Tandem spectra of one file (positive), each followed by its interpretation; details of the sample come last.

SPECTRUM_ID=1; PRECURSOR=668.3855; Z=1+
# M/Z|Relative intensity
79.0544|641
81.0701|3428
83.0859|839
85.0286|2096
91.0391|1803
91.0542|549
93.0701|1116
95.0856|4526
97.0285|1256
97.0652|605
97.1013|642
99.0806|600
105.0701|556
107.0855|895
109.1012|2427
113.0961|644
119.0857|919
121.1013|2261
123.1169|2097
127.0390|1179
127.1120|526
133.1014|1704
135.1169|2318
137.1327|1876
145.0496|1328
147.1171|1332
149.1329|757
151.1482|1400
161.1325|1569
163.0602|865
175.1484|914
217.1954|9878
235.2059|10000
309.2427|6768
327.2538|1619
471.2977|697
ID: Best ion formula, uncertain: C31H58NO14+. Eluted at 9.4 min.
Assigned peaks: 327.2538: C19H35O4+ | 309.2427: C19H33O3+ | 235.2059: C16H27O+ | 217.1954: C16H25+ | 175.1484: C13H19+ | 163.0602: C6H11O5+ | 161.1325: C12H17+ | 151.1482: C11H19+ | 149.1329: C11H17+ | 147.1171: C11H15+ | 145.0496: C6H9O4+ | 137.1327: C10H17+ | 135.1169: C10H15+ | 133.1014: C10H13+ | 127.1120: C8H15O+ | 127.0390: C6H7O3+ | 123.1169: C9H15+ | 121.1013: C9H13+ | 119.0857: C9H11+ | 113.0961: C7H13O+ | 109.1012: C8H13+ | 107.0855: C8H11+ | 105.0701: C8H9+ | 99.0806: C6H11O+ | 97.1013: C7H13+ | 97.0652: C6H9O+ | 97.0285: C5H5O2+ | 95.0856: C7H11+ | 93.0701: C7H9+ | 91.0542: C7H7+ | 91.0391: C3H7O3+ | 85.0286: C4H5O2+ | 83.0859: C6H11+ | 81.0701: C6H9+ | 79.0544: C6H7+

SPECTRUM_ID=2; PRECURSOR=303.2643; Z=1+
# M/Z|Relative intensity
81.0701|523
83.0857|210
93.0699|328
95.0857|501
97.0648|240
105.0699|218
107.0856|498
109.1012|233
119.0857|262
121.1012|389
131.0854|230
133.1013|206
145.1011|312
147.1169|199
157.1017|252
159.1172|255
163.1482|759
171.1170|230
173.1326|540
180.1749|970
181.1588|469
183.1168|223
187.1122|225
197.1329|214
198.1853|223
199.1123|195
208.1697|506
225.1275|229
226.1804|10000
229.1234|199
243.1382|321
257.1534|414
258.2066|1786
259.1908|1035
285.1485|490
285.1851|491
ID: Best ion formula, uncertain: C16H35N2O3+. Estimated probability 0.60. Eluted at 9.2 min.
Assigned peaks: 258.2066: C14H28NO3+ loss of C2H7N | 226.1804: C13H24NO2+ loss of C3H11NO | 208.1697: C13H22NO+ loss of C3H13NO2 | 163.1482: C12H19+ | 107.0856: C8H11+ | 95.0857: C7H11+ | 81.0701: C6H9+

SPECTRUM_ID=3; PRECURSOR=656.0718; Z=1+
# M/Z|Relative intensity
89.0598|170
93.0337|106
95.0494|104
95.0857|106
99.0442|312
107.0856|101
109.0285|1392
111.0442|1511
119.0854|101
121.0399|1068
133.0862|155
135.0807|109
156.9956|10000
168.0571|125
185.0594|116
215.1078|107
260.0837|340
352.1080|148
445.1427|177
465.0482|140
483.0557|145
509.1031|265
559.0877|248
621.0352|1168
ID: Precursor loses H2O + NH3 to 621.0352. Small ions: 111.0442 C6H7O2+, 109.0285 C6H5O2+. Eluted at 9.1 min.

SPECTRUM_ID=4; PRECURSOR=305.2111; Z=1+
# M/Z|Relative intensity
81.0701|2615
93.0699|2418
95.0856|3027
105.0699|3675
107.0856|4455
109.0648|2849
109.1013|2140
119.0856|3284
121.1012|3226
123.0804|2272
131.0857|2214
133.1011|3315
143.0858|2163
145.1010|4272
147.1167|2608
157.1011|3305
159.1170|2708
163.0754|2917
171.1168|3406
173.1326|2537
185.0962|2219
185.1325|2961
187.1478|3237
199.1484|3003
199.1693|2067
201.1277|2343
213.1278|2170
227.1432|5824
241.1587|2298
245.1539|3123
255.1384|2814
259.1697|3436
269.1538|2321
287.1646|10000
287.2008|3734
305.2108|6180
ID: The ion is C19H29O3+. Estimated probability 1.00. Eluted at 9.3 min.
Assigned peaks: 305.2108: precursor | 287.2008: C19H27O2+ loss of H2O | 259.1697: C17H23O2+ loss of C2H6O | 245.1539: C16H21O2+ loss of C3H8O | 241.1587: C17H21O+ loss of C2H8O2 | 227.1432: C16H19O+ loss of C3H10O2 | 201.1277: C14H17O+ | 199.1693: C12H23O2+ | 199.1484: C15H19+ | 187.1478: C14H19+ | 185.1325: C14H17+ | 173.1326: C13H17+ | 171.1168: C13H15+ | 163.0754: C10H11O2+ | 159.1170: C12H15+ | 157.1011: C12H13+ | 147.1167: C11H15+ | 145.1010: C11H13+ | 143.0858: C11H11+ | 133.1011: C10H13+ | 131.0857: C10H11+ | 123.0804: C8H11O+ | 121.1012: C9H13+ | 119.0856: C9H11+ | 109.1013: C8H13+ | 109.0648: C7H9O+ | 107.0856: C8H11+ | 105.0699: C8H9+ | 95.0856: C7H11+ | 93.0699: C7H9+ | 81.0701: C6H9+

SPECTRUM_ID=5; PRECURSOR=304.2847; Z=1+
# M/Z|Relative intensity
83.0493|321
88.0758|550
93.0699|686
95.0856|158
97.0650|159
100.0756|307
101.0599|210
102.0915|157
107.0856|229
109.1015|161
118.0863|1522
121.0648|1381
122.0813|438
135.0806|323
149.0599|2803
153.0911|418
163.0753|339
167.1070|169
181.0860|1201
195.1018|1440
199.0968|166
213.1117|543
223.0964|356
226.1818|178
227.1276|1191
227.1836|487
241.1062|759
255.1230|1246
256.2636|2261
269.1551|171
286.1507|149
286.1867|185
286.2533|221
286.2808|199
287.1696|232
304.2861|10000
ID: The ion is C17H38NO3+. Eluted at 9.2 min.

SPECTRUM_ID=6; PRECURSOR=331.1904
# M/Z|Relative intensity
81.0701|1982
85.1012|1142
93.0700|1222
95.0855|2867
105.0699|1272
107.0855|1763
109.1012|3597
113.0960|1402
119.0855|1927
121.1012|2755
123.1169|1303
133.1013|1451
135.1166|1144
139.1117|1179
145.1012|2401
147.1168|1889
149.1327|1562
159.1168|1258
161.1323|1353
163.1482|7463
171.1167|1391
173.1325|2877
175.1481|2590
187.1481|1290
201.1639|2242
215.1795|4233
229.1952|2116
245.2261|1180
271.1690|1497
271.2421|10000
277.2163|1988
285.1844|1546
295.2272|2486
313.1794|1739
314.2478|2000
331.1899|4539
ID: The ion is C20H27O4+. Estimated probability 1.00. Eluted at 9.3 min.
Assigned peaks: 331.1899: precursor | 313.1794: C20H25O3+ loss of H2O | 285.1844: C19H25O2+ loss of CH2O2 | 271.1690: C18H23O2+ loss of C2H4O2 | 229.1952: C17H25+ | 215.1795: C16H23+ | 201.1639: C15H21+ | 187.1481: C14H19+ | 175.1481: C13H19+ | 173.1325: C13H17+ | 171.1167: C13H15+ | 163.1482: C12H19+ | 161.1323: C12H17+ | 159.1168: C12H15+ | 149.1327: C11H17+ | 147.1168: C11H15+ | 145.1012: C11H13+ | 139.1117: C9H15O+ | 135.1166: C10H15+ | 133.1013: C10H13+ | 123.1169: C9H15+ | 121.1012: C9H13+ | 119.0855: C9H11+ | 113.0960: C7H13O+ | 109.1012: C8H13+ | 107.0855: C8H11+ | 105.0699: C8H9+ | 95.0855: C7H11+ | 93.0700: C7H9+ | 85.1012: C6H13+ | 81.0701: C6H9+

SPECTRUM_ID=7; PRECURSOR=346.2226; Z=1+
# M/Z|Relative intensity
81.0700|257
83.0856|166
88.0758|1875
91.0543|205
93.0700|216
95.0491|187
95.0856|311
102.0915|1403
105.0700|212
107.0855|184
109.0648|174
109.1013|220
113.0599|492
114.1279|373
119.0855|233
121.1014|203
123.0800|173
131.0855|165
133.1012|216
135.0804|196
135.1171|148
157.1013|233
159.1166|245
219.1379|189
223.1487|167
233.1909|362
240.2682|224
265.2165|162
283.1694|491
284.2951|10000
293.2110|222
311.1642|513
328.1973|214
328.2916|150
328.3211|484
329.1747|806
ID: The ion is C17H32NO6+. This scan alone may not settle the call. Eluted at 9.5 min.

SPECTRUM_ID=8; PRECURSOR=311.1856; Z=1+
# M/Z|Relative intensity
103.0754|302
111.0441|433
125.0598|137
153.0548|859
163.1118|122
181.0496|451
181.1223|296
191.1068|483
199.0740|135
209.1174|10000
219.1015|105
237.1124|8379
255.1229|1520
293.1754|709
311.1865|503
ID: Best ion formula, uncertain: C17H27O5+. Estimated probability 0.83. Eluted at 9.4 min.
Assigned peaks: 311.1865: precursor | 293.1754: C17H25O4+ loss of H2O | 255.1229: C13H19O5+ loss of C4H8 | 237.1124: C13H17O4+ loss of C4H10O | 209.1174: C12H17O3+ | 191.1068: C12H15O2+ | 181.0496: C9H9O4+ | 153.0548: C8H9O3+ | 111.0441: C6H7O2+

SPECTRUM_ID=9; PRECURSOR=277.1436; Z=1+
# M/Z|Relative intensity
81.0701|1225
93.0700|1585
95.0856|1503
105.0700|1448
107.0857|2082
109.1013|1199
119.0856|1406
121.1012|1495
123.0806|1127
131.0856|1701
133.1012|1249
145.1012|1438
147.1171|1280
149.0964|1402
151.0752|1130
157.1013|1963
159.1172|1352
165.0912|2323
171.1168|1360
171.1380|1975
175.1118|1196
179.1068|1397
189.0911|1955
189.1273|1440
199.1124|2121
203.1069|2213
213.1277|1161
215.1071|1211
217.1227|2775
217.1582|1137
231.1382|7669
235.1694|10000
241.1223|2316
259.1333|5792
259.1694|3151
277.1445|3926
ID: The ion is C16H21O4+. Estimated probability 1.00. Eluted at 9.2 min.
Assigned peaks: 277.1445: precursor | 259.1333: C16H19O3+ loss of H2O | 241.1223: C16H17O2+ loss of 2 H2O | 231.1382: C15H19O2+ loss of CH2O2 | 217.1227: C14H17O2+ loss of C2H4O2 | 215.1071: C14H15O2+ loss of C2H6O2 | 213.1277: C15H17O+ loss of CH2O2 + H2O | 203.1069: C13H15O2+ loss of C3H6O2 | 199.1124: C14H15O+ loss of C2H6O3 | 189.1273: C13H17O+ loss of C3H4O3 | 189.0911: C12H13O2+ loss of C4H8O2 | 179.1068: C11H15O2+ loss of C5H6O2 | 175.1118: C12H15O+ | 171.1168: C13H15+ | 165.0912: C10H13O2+ | 159.1172: C12H15+ | 157.1013: C12H13+ | 151.0752: C9H11O2+ | 149.0964: C10H13O+ | 147.1171: C11H15+ | 145.1012: C11H13+ | 133.1012: C10H13+ | 131.0856: C10H11+ | 123.0806: C8H11O+ | 121.1012: C9H13+ | 119.0856: C9H11+ | 109.1013: C8H13+ | 107.0857: C8H11+ | 105.0700: C8H9+ | 95.0856: C7H11+ | 93.0700: C7H9+ | 81.0701: C6H9+

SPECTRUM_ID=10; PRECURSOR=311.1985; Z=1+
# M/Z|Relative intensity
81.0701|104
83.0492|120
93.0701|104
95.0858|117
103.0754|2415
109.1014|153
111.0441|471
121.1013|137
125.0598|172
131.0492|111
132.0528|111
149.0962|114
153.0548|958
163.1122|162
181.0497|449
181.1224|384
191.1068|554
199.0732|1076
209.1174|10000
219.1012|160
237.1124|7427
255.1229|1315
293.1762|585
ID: Small ions: 153.0548 C8H9O3+, 103.0754 C5H11O2+. Eluted at 9.4 min.

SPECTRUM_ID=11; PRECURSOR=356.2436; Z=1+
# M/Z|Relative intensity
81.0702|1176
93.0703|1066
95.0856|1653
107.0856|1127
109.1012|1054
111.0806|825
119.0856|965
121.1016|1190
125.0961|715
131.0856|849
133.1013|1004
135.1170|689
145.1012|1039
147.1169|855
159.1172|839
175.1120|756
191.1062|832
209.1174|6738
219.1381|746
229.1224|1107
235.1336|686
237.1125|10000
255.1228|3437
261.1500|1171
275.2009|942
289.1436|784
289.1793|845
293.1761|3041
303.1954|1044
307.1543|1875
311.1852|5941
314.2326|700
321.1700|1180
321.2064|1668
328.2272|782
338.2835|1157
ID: Best ion formula, uncertain: C19H34NO5+. Estimated probability 0.76. Eluted at 9.4 min.
Assigned peaks: 321.2064: C19H29O4+ loss of H2O + NH3 | 314.2326: C17H32NO4+ loss of C2H2O | 311.1852: C17H27O5+ loss of C2H7N | 303.1954: C19H27O3+ loss of 2 H2O + NH3 | 289.1793: C18H25O3+ loss of CH9NO2 | 275.2009: C18H27O2+ loss of CH7NO3 | 255.1228: C13H19O5+ | 209.1174: C12H17O3+ | 191.1062: C12H15O2+ | 175.1120: C12H15O+ | 159.1172: C12H15+ | 147.1169: C11H15+ | 145.1012: C11H13+ | 135.1170: C10H15+ | 133.1013: C10H13+ | 131.0856: C10H11+ | 125.0961: C8H13O+ | 121.1016: C9H13+ | 119.0856: C9H11+ | 111.0806: C7H11O+ | 109.1012: C8H13+ | 107.0856: C8H11+ | 95.0856: C7H11+ | 93.0703: C7H9+ | 81.0702: C6H9+

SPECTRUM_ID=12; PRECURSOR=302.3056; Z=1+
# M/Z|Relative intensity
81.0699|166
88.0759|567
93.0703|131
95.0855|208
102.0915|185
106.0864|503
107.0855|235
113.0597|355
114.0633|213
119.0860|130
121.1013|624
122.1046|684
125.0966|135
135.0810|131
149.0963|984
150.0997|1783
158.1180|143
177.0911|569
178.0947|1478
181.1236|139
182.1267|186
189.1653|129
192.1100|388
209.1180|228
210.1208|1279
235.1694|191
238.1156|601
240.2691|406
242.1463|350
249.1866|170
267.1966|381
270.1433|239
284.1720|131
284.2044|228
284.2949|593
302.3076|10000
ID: Precursor loses H2O to 284.2949. Small ions: 106.0864 C4H12NO2+, 102.0915 C5H12NO+, 95.0855 C7H11+, 93.0703 C7H9+, 88.0759 C4H10NO+, 81.0699 C6H9+. Eluted at 9.5 min.

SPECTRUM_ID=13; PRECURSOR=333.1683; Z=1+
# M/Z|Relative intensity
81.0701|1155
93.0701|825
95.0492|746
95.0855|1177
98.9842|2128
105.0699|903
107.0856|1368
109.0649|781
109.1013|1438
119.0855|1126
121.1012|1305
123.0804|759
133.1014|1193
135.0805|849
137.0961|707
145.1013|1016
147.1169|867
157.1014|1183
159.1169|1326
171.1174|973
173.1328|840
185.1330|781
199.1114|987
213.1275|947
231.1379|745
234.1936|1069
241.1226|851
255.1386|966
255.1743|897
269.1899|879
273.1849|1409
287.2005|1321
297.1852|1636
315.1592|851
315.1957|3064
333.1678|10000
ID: Best ion formula, uncertain: C17H26NaO5+. This scan alone may not settle the call. Estimated probability 0.80. Eluted at 9.4 min.
Assigned peaks: 333.1678: precursor | 255.1386: C17H19O2+ loss of H7NaO3 | 241.1226: C16H17O2+ loss of CH9NaO3 | 231.1379: C15H19O2+ | 213.1275: C15H17O+ | 199.1114: C14H15O+ | 185.1330: C14H17+ | 173.1328: C13H17+ | 171.1174: C13H15+ | 159.1169: C12H15+ | 157.1014: C12H13+ | 147.1169: C11H15+ | 145.1013: C11H13+ | 137.0961: C9H13O+ | 135.0805: C9H11O+ | 133.1014: C10H13+ | 123.0804: C8H11O+ | 121.1012: C9H13+ | 119.0855: C9H11+ | 109.1013: C8H13+ | 109.0649: C7H9O+ | 107.0856: C8H11+ | 105.0699: C8H9+ | 95.0855: C7H11+ | 95.0492: C6H7O+ | 93.0701: C7H9+ | 81.0701: C6H9+

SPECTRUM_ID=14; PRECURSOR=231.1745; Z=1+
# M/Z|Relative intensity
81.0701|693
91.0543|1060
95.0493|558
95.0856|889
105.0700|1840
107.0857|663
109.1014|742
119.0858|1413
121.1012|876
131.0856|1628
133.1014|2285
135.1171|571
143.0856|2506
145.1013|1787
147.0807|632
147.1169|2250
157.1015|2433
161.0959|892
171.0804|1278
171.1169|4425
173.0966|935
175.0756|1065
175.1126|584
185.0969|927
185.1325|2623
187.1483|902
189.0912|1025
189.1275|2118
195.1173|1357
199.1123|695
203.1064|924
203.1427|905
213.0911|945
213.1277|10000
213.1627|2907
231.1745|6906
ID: The ion is C16H23O+. Estimated probability 1.00. Eluted at 9.5 min.
Assigned peaks: 231.1745: precursor | 203.1427: C14H19O+ loss of C2H4 | 189.1275: C13H17O+ loss of C3H6 | 187.1483: C14H19+ loss of C2H4O | 185.1325: C14H17+ loss of C2H6O | 175.1126: C12H15O+ loss of C4H8 | 173.0966: C12H13O+ loss of C4H10 | 171.1169: C13H15+ loss of C3H8O | 161.0959: C11H13O+ loss of C5H10 | 157.1015: C12H13+ loss of C4H10O | 147.1169: C11H15+ loss of C5H8O | 147.0807: C10H11O+ loss of C6H12 | 145.1013: C11H13+ loss of C5H10O | 143.0856: C11H11+ loss of C5H12O | 135.1171: C10H15+ loss of C6H8O | 133.1014: C10H13+ loss of C6H10O | 131.0856: C10H11+ | 121.1012: C9H13+ | 119.0858: C9H11+ | 109.1014: C8H13+ | 107.0857: C8H11+ | 105.0700: C8H9+ | 95.0856: C7H11+ | 95.0493: C6H7O+ | 91.0543: C7H7+ | 81.0701: C6H9+

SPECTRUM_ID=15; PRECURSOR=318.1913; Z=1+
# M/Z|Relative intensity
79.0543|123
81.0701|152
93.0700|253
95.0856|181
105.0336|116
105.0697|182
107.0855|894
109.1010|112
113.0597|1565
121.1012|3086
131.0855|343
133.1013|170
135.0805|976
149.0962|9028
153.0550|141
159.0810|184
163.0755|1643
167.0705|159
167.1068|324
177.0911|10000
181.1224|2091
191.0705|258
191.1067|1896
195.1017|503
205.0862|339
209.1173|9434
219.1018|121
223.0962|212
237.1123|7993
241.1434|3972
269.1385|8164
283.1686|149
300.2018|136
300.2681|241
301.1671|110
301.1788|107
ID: C15H28NO6+; most likely C15H24O6 as [M+NH4]+. No structure assigned. Estimated probability 1.00. Eluted at 9.6 min.
Assigned peaks: 269.1385: C14H21O5+ loss of CH7NO | 241.1434: C13H21O4+ loss of C2H7NO2 | 237.1123: C13H17O4+ loss of C2H11NO2 | 209.1173: C12H17O3+ | 191.1067: C12H15O2+ | 181.1224: C11H17O2+ | 163.0755: C10H11O2+ | 149.0962: C10H13O+ | 135.0805: C9H11O+ | 121.1012: C9H13+ | 113.0597: C6H9O2+ | 107.0855: C8H11+

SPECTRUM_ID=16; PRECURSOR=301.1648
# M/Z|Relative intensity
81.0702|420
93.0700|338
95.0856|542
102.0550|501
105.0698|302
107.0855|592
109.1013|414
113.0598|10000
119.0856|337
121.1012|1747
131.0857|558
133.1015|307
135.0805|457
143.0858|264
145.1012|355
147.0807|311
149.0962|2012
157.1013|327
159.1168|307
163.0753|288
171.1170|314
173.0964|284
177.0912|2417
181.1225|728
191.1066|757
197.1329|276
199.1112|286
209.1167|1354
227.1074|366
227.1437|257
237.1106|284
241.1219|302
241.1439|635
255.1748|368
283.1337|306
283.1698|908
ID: C15H25O6+; most likely C15H24O6 as [M+H]+. No structure assigned. This scan alone may not settle the call. Estimated probability 0.81. Eluted at 9.5 min.
Assigned peaks: 241.1439: C13H21O4+ loss of C2H4O2 | 209.1167: C12H17O3+ loss of C3H8O3 | 191.1066: C12H15O2+ | 181.1225: C11H17O2+ | 149.0962: C10H13O+ | 135.0805: C9H11O+ | 131.0857: C10H11+ | 121.1012: C9H13+ | 113.0598: C6H9O2+ | 109.1013: C8H13+ | 107.0855: C8H11+ | 95.0856: C7H11+ | 81.0702: C6H9+

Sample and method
Source given for the study: environmental samples
Instrument: Q Exactive
Study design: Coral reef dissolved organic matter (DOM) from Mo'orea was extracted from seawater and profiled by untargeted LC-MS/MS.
Setting: coral reef, Mo'orea
Material: seawater DOM (PPL extract)
Method: Q Exactive LC-MS/MS, PPL extract
Dataset: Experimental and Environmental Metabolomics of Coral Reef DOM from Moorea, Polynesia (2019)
